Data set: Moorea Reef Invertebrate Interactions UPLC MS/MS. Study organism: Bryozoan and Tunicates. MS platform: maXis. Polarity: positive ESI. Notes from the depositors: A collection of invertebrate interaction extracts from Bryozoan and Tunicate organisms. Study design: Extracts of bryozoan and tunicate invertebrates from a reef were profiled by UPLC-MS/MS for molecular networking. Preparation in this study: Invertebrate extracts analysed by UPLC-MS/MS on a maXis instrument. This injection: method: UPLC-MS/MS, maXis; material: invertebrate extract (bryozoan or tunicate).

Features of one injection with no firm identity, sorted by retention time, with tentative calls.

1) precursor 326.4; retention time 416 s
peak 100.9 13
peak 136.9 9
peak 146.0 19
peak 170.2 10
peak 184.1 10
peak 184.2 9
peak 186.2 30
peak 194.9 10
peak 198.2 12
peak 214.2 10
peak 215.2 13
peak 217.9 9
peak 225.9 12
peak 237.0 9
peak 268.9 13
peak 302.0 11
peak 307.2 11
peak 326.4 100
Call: Tentative composition C22H48N+. This scan alone may not settle the call.

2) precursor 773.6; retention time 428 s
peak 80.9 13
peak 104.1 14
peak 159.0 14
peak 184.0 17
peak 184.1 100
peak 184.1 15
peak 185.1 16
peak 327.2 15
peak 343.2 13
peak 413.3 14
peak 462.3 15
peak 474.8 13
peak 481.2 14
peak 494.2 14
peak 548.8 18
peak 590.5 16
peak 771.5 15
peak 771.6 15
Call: Tentatively the lipid PC 34:3 (C42H78NO8P, [M+NH4]+). This scan alone may not settle the call.

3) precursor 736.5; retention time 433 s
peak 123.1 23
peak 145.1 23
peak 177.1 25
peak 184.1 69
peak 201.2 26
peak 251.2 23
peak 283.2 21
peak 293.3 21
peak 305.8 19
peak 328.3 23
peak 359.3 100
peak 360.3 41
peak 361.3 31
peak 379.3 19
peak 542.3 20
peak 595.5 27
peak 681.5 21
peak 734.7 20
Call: Tentative composition C42H75NO7P+.

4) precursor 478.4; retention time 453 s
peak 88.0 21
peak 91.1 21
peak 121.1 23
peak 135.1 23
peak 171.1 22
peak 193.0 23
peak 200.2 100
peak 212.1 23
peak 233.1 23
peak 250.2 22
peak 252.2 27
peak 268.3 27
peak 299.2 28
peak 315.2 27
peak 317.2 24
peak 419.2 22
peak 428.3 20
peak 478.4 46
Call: Tentative composition C28H57NNaO3+. Another ion of the same compound would help confirm this.

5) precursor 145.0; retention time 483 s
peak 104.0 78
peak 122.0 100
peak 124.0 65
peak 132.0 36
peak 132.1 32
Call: Reads as inorganic or metal-containing ion.

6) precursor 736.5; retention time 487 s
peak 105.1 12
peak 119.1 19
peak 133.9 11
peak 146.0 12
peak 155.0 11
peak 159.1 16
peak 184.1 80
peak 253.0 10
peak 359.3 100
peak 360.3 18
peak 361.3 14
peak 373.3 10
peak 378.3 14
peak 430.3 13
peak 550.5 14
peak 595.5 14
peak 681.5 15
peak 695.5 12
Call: Tentative composition C42H75NO7P+.

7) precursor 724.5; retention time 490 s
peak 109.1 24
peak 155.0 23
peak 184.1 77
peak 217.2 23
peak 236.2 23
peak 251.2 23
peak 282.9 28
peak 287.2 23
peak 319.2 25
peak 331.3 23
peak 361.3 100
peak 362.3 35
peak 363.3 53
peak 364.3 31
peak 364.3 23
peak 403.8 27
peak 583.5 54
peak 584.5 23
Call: Tentative composition C41H75NO7P+.

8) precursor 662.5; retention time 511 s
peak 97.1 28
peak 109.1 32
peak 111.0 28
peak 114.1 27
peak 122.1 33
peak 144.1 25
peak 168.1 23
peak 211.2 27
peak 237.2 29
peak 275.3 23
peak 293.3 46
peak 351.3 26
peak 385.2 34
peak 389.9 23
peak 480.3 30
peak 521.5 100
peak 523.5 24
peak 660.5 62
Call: Tentative composition C36H73NO7P+.

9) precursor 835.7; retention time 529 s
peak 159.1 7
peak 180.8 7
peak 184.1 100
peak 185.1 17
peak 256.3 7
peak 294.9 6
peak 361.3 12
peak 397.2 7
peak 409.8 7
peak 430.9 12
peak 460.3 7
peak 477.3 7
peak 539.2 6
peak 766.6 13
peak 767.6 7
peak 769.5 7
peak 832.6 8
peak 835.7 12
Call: Tentatively the lipid PC 38:0 (C46H92NO8P, [M+NH4]+).

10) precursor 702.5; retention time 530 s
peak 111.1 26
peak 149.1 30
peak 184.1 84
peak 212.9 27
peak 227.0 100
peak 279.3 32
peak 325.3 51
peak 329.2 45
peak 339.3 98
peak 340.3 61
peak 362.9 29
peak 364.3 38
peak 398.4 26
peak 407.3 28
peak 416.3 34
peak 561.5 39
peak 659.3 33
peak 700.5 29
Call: Tentative composition C39H77NO7P+.

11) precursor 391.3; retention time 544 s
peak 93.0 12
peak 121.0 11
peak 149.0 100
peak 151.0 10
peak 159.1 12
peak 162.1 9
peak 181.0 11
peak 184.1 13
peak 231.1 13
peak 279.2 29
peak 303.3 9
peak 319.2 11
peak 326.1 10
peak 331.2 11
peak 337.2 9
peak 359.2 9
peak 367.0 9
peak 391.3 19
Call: Tentative composition C24H39O4+.

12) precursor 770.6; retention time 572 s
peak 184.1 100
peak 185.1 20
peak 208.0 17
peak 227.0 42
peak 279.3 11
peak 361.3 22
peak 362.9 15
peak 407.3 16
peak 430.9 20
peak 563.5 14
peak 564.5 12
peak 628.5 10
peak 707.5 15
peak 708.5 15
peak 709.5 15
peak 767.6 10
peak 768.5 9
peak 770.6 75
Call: Tentative composition C43H81NO8P+.

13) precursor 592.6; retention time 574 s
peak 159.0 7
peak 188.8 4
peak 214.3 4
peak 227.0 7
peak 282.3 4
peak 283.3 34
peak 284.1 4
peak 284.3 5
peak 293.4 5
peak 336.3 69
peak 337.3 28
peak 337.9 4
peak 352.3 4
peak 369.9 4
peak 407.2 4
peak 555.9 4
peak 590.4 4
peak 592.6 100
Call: Tentatively the lipid Cer 38:2;O2 (C38H73NO3, [M+H]+).

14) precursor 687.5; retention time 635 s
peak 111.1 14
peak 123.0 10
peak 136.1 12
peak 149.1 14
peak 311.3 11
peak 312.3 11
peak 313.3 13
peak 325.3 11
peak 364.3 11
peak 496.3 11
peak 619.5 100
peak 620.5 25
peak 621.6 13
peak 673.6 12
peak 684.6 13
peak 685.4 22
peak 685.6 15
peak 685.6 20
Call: Reads as inorganic or metal-containing ion. This scan alone may not settle the call.

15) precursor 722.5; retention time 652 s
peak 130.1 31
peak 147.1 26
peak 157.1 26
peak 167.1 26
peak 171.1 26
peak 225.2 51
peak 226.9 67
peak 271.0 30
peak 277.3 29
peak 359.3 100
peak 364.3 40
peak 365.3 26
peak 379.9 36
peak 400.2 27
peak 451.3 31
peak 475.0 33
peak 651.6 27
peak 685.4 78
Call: Tentative composition C41H73NO7P+.

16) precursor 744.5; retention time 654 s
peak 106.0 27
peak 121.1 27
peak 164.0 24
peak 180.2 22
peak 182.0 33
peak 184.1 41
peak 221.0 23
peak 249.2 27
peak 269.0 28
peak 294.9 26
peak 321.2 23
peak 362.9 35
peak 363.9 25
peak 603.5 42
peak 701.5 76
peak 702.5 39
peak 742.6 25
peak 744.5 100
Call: Tentative composition C41H72NNaO7P+. Another ion of the same compound would help confirm this.

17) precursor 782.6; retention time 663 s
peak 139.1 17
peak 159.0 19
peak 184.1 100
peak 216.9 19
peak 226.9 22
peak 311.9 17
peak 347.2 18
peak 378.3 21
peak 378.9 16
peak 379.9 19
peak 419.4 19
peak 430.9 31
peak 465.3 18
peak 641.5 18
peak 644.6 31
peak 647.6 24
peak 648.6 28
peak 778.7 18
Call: Tentative composition C44H81NO8P+.

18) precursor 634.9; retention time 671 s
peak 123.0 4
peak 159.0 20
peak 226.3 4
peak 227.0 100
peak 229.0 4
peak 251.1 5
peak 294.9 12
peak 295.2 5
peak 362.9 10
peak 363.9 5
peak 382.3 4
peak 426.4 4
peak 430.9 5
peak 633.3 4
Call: Reads as inorganic or metal-containing ion. This scan alone may not settle the call.

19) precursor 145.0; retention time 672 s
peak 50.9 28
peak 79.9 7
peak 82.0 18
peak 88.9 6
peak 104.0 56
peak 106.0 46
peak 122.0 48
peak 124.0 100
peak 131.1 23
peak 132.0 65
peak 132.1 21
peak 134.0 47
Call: Reads as inorganic or metal-containing ion.

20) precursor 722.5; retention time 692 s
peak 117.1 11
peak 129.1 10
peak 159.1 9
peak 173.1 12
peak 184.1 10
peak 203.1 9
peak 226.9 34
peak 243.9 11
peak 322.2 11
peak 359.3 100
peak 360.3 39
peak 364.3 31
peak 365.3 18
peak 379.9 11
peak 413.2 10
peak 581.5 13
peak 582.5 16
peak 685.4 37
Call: Tentative composition C41H73NO7P+. Likely class: Glycerophospholipids.

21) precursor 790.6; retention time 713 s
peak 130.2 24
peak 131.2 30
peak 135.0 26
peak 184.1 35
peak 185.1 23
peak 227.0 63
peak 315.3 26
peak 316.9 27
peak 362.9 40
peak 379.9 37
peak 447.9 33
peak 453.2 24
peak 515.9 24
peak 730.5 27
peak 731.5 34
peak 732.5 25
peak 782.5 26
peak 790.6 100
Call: Tentative composition C44H82NNaO7P+. Another ion of the same compound would help confirm this.

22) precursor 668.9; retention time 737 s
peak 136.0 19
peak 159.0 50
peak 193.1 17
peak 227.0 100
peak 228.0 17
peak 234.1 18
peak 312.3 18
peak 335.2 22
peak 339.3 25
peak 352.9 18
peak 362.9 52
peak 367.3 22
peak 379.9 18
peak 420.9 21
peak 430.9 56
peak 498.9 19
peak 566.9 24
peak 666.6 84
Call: Reads as inorganic or metal-containing ion.

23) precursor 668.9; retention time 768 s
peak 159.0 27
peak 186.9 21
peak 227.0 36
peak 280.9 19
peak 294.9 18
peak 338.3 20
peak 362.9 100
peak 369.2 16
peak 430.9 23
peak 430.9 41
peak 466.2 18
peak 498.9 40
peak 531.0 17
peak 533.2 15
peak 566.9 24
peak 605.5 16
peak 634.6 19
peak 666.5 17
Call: Reads as inorganic or metal-containing ion.

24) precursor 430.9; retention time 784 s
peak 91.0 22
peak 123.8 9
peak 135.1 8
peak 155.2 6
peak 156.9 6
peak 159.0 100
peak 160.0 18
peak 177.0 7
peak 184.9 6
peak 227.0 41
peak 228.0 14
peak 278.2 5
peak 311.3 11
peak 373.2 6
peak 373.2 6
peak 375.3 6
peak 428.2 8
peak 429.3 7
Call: Reads as inorganic or metal-containing ion.

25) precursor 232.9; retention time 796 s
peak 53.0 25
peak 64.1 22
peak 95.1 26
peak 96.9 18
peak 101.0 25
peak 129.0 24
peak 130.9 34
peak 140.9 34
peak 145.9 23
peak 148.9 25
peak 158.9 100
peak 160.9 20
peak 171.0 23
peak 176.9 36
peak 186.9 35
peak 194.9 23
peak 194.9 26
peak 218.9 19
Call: Reads as inorganic or metal-containing ion.
